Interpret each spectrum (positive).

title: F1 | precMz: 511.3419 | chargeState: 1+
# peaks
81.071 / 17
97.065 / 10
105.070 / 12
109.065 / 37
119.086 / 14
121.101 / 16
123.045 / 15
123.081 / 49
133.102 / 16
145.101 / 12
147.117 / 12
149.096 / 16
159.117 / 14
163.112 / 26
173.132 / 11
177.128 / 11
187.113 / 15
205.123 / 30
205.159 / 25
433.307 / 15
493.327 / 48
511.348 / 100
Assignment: Low-mass fragments fit 173.132 C13H17+, 163.112 C11H15O+, 159.117 C12H15+, 149.096 C10H13O+, 147.117 C11H15+, 145.101 C11H13+, 133.102 C10H13+, 123.081 C8H11O+, 123.045 C7H7O2+, 121.101 C9H13+, 119.086 C9H11+, 109.065 C7H9O+, 105.070 C8H9+, 97.065 C6H9O+, 81.071 C6H9+. Eluted at 439 s.

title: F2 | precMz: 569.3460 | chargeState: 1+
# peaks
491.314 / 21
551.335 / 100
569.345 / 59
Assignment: Best ion formula, uncertain: C32H50NaO7+. Estimated probability 0.88. Eluted at 441 s.
Peak assignments: m/z 491.314 C30H44NaO4+ | m/z 551.335 C32H48NaO6+ | m/z 569.345 C32H50NaO7+ (precursor)

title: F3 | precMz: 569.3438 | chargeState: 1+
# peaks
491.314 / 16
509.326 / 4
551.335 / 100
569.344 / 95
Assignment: Best ion formula, uncertain: C32H50NaO7+. Estimated probability 0.75. Eluted at 446 s.
Chance of each structure for C32H50O7 [M+Na]+: 7% CC(=O)OC(C)(C)C1OC23OC1CC(C)C2C1(C)CCC24CC25CCC(O)C(C)(C)C5CC(O)C4C1(C)C3O | 4% CC(=O)OC1CCC23CC24CCC2(C)C5C(C)CC6OC5(OC6C(C)(C)O)C(O)C2(C)C4C(O)CC3C1(C)C | 89% something else
Peak assignments: m/z 509.326 C30H46NaO5+ | m/z 551.335 C32H48NaO6+ | m/z 569.344 C32H50NaO7+ (precursor)

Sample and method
Source: Stachytarpheta cayennensis
Acquired on: Q Exactive
Method: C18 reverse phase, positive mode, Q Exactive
Latitude and longitude as deposited: 21.64 N, 158.07 W
Material: plant
Extract: methanol-water (4:1)
Dataset: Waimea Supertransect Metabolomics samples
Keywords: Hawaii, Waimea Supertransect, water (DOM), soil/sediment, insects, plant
